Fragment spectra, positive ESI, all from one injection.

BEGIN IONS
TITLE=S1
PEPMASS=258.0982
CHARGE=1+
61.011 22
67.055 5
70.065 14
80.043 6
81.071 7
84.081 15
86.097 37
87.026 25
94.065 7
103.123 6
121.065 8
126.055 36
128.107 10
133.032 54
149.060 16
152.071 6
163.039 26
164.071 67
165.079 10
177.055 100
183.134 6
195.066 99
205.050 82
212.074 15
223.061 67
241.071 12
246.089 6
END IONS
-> Ion formula probably C11H16NO6+. Confidence 0.83. Elutes at 3.4 min.
Peak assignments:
- 67.055 C5H7+
- 81.071 C6H9+
- 121.065 C8H9O+
- 149.060 C9H9O2+
- 152.071 C8H10NO2+
- 163.039 C9H7O3+ (loss of C2H9NO3)
- 164.071 C9H10NO2+ (loss of C2H6O4)
- 165.079 C9H11NO2+•
- 177.055 C10H9O3+ (loss of CH7NO3)
- 195.066 C10H11O4+ (loss of CH5NO2)
- 205.050 C11H9O4+ (loss of 2 H2O + NH3)
- 223.061 C11H11O5+ (loss of H2O + NH3)
- 241.071 C11H13O6+ (loss of NH3)

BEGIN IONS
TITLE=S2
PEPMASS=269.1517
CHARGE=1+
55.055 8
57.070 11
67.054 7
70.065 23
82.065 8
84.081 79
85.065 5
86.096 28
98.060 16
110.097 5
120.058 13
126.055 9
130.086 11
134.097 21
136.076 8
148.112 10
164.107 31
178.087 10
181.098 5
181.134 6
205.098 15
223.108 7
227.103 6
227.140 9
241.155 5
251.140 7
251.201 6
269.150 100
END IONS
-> C13H21N2O4+; most likely C13H20N2O4 as [M+H]+. No structure assigned. Confidence 0.77. Elutes at 3.4 min.
Peak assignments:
- 55.055 C4H7+
- 57.070 C4H9+
- 67.054 C5H7+
- 70.065 C4H8N+
- 82.065 C5H8N+
- 84.081 C5H10N+
- 85.065 C5H9O+
- 86.096 C5H12N+
- 98.060 C5H8NO+
- 110.097 C7H12N+
- 120.058 C8H8O+•
- 126.055 C6H8NO2+
- 130.086 C6H12NO2+
- 134.097 C9H12N+
- 136.076 C8H10NO+
- 148.112 C10H14N+
- 164.107 C10H14NO+
- 178.087 C10H12NO2+ (loss of C3H9NO2)
- 181.098 C9H13N2O2+ (loss of C4H8O2)
- 181.134 C10H17N2O+ (loss of C3H4O3)
- 205.098 C11H13N2O2+ (loss of C2H8O2)
- 223.108 C11H15N2O3+ (loss of C2H6O)
- 227.103 C10H15N2O4+ (loss of C3H6)
- 227.140 C11H19N2O3+ (loss of C2H2O)
- 241.155 C12H21N2O3+ (loss of CO)
- 251.140 C13H19N2O3+ (loss of H2O)
- 269.150 C13H21N2O4+ (precursor)
Chance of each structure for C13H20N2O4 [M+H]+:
- 11% C#CCCC(=O)NCCCCC(NC(C)=O)C(=O)O (in silico)
- 7% CC(=O)NC(CCCCNCc1ccco1)C(=O)O
- 82% something else

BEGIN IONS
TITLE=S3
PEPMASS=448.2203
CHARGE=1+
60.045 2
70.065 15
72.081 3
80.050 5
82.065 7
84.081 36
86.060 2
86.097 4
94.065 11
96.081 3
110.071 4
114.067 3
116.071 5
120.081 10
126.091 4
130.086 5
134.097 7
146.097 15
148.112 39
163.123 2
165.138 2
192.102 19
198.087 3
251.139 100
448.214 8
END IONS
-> Low-mass fragments fit 148.112 C10H14N+, 146.097 C10H12N+, 134.097 C9H12N+, 120.081 C8H10N+, 116.071 C5H10NO2+, 94.065 C6H8N+, 84.081 C5H10N+, 82.065 C5H8N+, 70.065 C4H8N+. Commonly read as 84.081 (lysine or pipecolate immonium), 70.065 (proline immonium), though other structures fit. No formula scored well. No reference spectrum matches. Elutes at 3.4 min.

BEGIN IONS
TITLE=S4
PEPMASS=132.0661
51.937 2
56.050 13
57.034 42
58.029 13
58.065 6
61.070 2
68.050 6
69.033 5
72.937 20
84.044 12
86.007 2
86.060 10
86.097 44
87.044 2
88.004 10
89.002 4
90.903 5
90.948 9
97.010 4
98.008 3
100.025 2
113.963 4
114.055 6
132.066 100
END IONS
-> C5H10NO3+; most likely C5H9NO3 as [M+H]+. No structure assigned. Confidence 0.85. Elutes at 3.4 min.
Peak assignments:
- 56.050 C3H6N+ (loss of C2H4O3)
- 57.034 C3H5O+ (loss of C2H5NO2)
- 58.029 C2H4NO+ (loss of C3H6O2)
- 58.065 C3H8N+ (loss of C2H2O3)
- 68.050 C4H6N+ (loss of CH2O2 + H2O)
- 69.033 C4H5O+ (loss of CH5NO2)
- 84.044 C4H6NO+ (loss of CH4O2)
- 86.060 C4H8NO+ (loss of CH2O2)
- 87.044 C4H7O2+ (loss of CH3NO)
- 114.055 C5H8NO2+ (loss of H2O)
- 132.066 C5H10NO3+ (precursor)

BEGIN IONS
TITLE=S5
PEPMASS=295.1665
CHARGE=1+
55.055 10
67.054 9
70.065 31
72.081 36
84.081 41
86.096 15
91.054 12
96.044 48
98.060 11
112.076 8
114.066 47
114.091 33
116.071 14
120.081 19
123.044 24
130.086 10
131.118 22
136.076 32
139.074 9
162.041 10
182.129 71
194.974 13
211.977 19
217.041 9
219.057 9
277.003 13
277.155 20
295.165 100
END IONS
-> C15H23N2O4+; most likely C15H22N2O4 as [M+H]+. No structure assigned. Class: Carboxylic acids and derivatives. A better scan would help confirm this. Confidence 0.89. Elutes at 3.4 min.
Peak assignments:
- 55.055 C4H7+
- 67.054 C5H7+
- 70.065 C4H8N+
- 72.081 C4H10N+
- 84.081 C5H10N+
- 86.096 C5H12N+
- 91.054 C7H7+
- 96.044 C5H6NO+
- 98.060 C5H8NO+
- 112.076 C6H10NO+
- 114.091 C6H12NO+
- 120.081 C8H10N+
- 123.044 C7H7O2+
- 130.086 C6H12NO2+
- 131.118 C6H15N2O+
- 136.076 C8H10NO+
- 277.155 C15H21N2O3+ (loss of H2O)
- 295.165 C15H23N2O4+ (precursor)
Chance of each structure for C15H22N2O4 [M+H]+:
- 17% H-Tyr-Ile-OH, CCC(C)C(NC(=O)C(N)Cc1ccc(O)cc1)C(=O)O
- 9% 2-(6-aminohexanoylamino)-3-(4-hydroxyphenyl)propanoic acid, NCCCCCC(=O)NC(Cc1ccc(O)cc1)C(=O)O
- 4% H-Tyr-Leu-OH, CC(C)CC(NC(=O)C(N)Cc1ccc(O)cc1)C(=O)O
- 3% H-Leu-Tyr-OH, CC(C)CC(N)C(=O)NC(Cc1ccc(O)cc1)C(=O)O
- 67% something else

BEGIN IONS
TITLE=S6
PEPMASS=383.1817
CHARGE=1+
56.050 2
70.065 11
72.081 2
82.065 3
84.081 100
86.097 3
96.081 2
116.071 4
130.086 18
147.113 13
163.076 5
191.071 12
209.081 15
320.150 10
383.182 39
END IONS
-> C18H27N2O7+; most likely C18H26N2O7 as [M+H]+. No structure assigned. Class: Carboxylic acids and derivatives. Confidence 0.72. Elutes at 3.5 min.
Peak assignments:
- 70.065 C4H8N+
- 84.081 C5H10N+
- 116.071 C5H10NO2+
- 130.086 C6H12NO2+
- 147.113 C6H15N2O2+
- 163.076 C10H11O2+
- 191.071 C11H11O3+
- 209.081 C11H13O4+
- 320.150 C17H22NO5+ (loss of CH5NO2)
- 383.182 C18H27N2O7+ (precursor)

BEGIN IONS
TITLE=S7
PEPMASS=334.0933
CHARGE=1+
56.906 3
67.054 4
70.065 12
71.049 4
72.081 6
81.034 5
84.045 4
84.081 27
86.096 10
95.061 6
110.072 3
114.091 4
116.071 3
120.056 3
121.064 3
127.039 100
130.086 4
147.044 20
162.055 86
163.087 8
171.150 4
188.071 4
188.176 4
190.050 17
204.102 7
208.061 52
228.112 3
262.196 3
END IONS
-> Candidate ion formulas, none certain: C16H16NO7+ (score 0.81, explains 88%). If right, neutral C16H15NO7, [M+H]+. Assuming C16H16NO7+: peaks explained: 208.061 C10H10NO4+, 204.102 C12H14NO2+, 190.050 C10H8NO3+, 162.055 C9H8NO2+, 147.044 C9H7O2+, 127.039 C6H7O3+, 84.081 C5H10N+, 81.034 C5H5O+, 72.081 C4H10N+, 70.065 C4H8N+. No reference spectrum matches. Elutes at 3.4 min.

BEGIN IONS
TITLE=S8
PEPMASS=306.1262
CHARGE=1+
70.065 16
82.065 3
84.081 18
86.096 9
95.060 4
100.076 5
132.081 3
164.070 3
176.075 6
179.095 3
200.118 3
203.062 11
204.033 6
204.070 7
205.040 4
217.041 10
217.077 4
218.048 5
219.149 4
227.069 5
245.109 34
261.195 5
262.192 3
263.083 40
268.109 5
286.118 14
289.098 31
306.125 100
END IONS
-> Likely NCCNc1cc2c(cc1F)c(=O)c(C(=O)O)cn2C1CC1 (C15H16FN3O3, [M+H]+). Class: Quinolines and derivatives. Confidence 0.74. Elutes at 3.5 min.
Peak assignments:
- 70.065 C4H8N+
- 82.065 C5H8N+
- 84.081 C5H10N+
- 86.096 C5H12N+
- 95.060 C5H7N2+
- 100.076 C5H10NO+
- 132.081 C9H10N+
- 164.070 C9H10NO2+
- 176.075 C10H9FN2+•
- 200.118 C12H14N3+
- 203.062 C11H8FN2O+
- 204.033 C10H5FN2O2+•
- 204.070 C11H9FN2O+•
- 205.040 C10H6FN2O2+
- 217.041 C11H6FN2O2+ (loss of C4H11NO)
- 218.048 C11H7FN2O2+•
- 227.069 C12H9N3O2+•
- 245.109 C14H14FN2O+ (loss of CH3NO2)
- 263.083 C13H12FN2O3+ (loss of C2H5N)
- 286.118 C15H16N3O3+ (loss of HF)
- 289.098 C15H14FN2O3+ (loss of NH3)
- 306.125 C15H17FN3O3+ (precursor)
Chance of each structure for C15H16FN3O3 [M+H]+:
- 74% NCCNc1cc2c(cc1F)c(=O)c(C(=O)O)cn2C1CC1
- 26% something else

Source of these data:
Organism: Mus musculus
MS platform: Q Exactive
Run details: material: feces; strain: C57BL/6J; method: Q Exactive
Dataset: Hyperglycemic Gut Antibiotic Resilience
